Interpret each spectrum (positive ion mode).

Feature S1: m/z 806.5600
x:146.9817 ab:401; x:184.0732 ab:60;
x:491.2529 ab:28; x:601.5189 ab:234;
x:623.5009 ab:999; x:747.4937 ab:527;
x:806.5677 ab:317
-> Tentatively the lipid PC 36:3 (C44H82NO8P, [M+Na]+). A better scan would help confirm this. RT 1178 s.
Assigned peaks: 146.9817 C2H5NaO4P+; 747.4937 C41H73NaO8P+ (C3H9N lost); 806.5677 C44H82NNaO8P+ (precursor)

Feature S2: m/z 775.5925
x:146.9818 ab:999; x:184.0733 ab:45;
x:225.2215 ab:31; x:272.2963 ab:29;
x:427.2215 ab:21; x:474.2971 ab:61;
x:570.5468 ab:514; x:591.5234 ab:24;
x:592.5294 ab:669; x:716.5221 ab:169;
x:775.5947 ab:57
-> Best ion formula, uncertain: C42H84N2O8P+. A better scan would help confirm this. RT 1169 s.
Assigned peaks: 184.0733 C5H15NO4P+; 474.2971 C24H45NO6P+; 570.5468 C35H72NO4+; 592.5294 C37H70NO4+; 716.5221 C39H75NO8P+ (C3H9N lost); 775.5947 C42H84N2O8P+ (precursor)

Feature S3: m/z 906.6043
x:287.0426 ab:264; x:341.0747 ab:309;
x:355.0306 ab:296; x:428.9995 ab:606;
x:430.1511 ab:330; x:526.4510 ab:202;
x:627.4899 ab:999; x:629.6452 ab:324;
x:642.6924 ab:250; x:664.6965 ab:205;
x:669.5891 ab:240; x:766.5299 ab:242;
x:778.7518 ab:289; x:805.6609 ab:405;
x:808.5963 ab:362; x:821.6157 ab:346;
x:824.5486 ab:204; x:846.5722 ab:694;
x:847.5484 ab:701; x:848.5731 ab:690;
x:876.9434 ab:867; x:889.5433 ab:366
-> Best ion formula, uncertain: C47H89NO13P+. Another ion of the same compound would help confirm this. RT 1076 s.

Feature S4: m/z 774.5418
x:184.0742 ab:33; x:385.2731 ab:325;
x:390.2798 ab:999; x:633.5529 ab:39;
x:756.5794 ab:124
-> Best ion formula, uncertain: C45H77NO7P+. RT 1194 s.
Assigned peaks: 385.2731 C25H37O3+; 390.2798 C27H36NO+

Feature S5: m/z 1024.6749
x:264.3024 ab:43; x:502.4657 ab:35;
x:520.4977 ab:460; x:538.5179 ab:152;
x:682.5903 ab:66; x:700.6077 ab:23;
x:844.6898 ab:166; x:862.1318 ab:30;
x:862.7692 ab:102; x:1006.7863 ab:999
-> Best ion formula, uncertain: C52H98NO18+. Much of the strong signal is not assigned to this ion. RT 1068 s.

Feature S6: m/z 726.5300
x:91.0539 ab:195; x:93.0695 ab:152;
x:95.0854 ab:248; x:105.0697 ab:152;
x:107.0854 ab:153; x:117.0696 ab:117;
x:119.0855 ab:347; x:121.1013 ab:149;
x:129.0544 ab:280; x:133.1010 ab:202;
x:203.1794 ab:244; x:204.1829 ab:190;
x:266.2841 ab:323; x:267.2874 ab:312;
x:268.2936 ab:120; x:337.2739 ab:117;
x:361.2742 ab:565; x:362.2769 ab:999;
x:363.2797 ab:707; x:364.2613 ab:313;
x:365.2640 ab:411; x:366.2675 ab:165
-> Small ions: 133.1010 C10H13+, 129.0544 C6H9O3+, 121.1013 C9H13+, 119.0855 C9H11+, 117.0696 C9H9+, 107.0854 C8H11+, 105.0697 C8H9+, 95.0854 C7H11+, 93.0695 C7H9+, 91.0539 C7H7+. Possible markers: 91.0539 (benzyl or tropylium). RT 1215 s.

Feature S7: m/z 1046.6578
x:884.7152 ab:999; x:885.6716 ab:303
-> Best ion formula, uncertain: C52H97NNaO18+. A better scan would help confirm this. RT 1073 s.

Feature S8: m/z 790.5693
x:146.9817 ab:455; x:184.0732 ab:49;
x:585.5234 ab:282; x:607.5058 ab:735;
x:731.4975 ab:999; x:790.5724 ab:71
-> Likely formula C44H82NO7P ([M+Na]+, ion C44H82NNaO7P+). Likely class: Glycerophospholipids. RT 1207 s.
Assigned peaks: 146.9817 C2H5NaO4P+; 731.4975 C41H73NaO7P+ (C3H9N lost); 790.5724 C44H82NNaO7P+ (precursor)

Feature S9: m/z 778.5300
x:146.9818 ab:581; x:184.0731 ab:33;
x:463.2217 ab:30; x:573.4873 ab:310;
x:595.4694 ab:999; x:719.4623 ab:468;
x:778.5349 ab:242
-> Best ion formula, uncertain: C42H78NNaO8P+. RT 1058 s.
Assigned peaks: 146.9818 C2H5NaO4P+; 719.4623 C39H69NaO8P+ (C3H9N lost); 778.5349 C42H78NNaO8P+ (precursor)

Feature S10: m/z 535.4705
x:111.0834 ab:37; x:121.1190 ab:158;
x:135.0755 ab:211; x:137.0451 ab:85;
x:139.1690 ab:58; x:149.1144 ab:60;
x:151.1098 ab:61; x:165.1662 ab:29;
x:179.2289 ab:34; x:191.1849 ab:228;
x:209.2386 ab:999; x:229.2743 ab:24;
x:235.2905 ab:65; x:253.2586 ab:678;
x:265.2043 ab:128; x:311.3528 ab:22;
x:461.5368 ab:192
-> The ion is C34H63O4+. A better scan would help confirm this. Much of the strong signal is not assigned to this ion. RT 1085 s.

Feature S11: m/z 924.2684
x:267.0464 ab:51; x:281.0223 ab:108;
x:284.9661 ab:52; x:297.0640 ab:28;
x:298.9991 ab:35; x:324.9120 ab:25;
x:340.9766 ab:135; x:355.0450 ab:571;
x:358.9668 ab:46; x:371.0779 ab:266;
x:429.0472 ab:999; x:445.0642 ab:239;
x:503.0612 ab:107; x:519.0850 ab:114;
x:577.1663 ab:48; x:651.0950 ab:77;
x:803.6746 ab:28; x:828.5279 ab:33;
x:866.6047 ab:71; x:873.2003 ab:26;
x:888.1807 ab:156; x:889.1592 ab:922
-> Reads as siloxane background ion. A better scan would help confirm this. RT 1054 s.

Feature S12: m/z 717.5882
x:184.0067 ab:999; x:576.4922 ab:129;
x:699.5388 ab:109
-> Best ion formula, uncertain: C40H82N2O6P+. A better scan would help confirm this. RT 1163 s.

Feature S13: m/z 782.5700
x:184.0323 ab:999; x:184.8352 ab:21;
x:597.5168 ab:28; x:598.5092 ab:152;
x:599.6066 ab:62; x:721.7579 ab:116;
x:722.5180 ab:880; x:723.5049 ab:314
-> Best ion formula, uncertain: C44H81NO8P+. A better scan would help confirm this. RT 1157 s.

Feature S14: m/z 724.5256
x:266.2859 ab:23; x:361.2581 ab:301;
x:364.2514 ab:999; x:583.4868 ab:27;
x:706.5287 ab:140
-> The ion is C41H75NO7P+. A better scan would help confirm this. RT 1222 s.

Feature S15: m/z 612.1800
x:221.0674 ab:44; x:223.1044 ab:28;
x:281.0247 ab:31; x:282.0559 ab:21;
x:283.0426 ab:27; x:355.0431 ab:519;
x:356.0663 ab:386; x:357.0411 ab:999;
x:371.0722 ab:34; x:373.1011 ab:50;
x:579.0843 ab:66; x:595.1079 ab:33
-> Reads as siloxane background ion. A better scan would help confirm this. RT 1232 s.

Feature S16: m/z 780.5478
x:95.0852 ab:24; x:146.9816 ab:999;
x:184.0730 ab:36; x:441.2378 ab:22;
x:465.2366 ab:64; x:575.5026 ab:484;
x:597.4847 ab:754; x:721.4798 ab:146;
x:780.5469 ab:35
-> Likely formula C42H80NO8P ([M+Na]+, ion C42H80NNaO8P+). RT 1150 s.
Assigned peaks: 146.9816 C2H5NaO4P+; 465.2366 C23H39NaO6P+; 721.4798 C39H71NaO8P+ (C3H9N lost); 780.5469 C42H80NNaO8P+ (precursor)

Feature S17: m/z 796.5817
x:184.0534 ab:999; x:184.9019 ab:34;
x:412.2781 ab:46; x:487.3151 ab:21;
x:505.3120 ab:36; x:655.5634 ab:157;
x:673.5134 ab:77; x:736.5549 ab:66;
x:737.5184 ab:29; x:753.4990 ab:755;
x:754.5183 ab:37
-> Best ion formula, uncertain: C45H83NO8P+. A better scan would help confirm this. RT 1197 s.

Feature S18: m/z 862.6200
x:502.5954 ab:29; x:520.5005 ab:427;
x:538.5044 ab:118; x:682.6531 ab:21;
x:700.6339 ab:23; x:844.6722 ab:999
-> The ion is C46H88NO13+. A better scan would help confirm this. Much of the strong signal is not assigned to this ion. RT 1104 s.

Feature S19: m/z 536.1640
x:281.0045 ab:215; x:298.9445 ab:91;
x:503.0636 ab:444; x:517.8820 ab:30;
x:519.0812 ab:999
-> Reads as siloxane background ion. A better scan would help confirm this. RT 1122 s.

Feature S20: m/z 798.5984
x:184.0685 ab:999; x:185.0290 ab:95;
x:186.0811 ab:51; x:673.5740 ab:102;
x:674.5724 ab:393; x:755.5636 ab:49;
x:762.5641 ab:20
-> The ion is C45H85NO8P+. Much of the strong signal is not assigned to this ion. RT 1216 s.

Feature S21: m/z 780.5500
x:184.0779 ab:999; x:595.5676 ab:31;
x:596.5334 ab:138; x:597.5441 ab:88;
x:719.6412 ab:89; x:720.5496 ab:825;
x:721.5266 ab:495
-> Best ion formula, uncertain: C44H79NO8P+. Much of the strong signal is not assigned to this ion. RT 1066 s.

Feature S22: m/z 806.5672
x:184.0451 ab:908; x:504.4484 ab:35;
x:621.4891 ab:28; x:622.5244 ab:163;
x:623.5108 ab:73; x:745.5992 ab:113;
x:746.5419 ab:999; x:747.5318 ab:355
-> Best ion formula, uncertain: C46H81NO8P+. A better scan would help confirm this. RT 1081 s.

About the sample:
Species: Homo sapiens
Acquired on: LTQ Velos ETD
Material: blood plasma
Clinical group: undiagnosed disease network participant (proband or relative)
Method: LC-MS/MS lipidomics positive mode
Dataset: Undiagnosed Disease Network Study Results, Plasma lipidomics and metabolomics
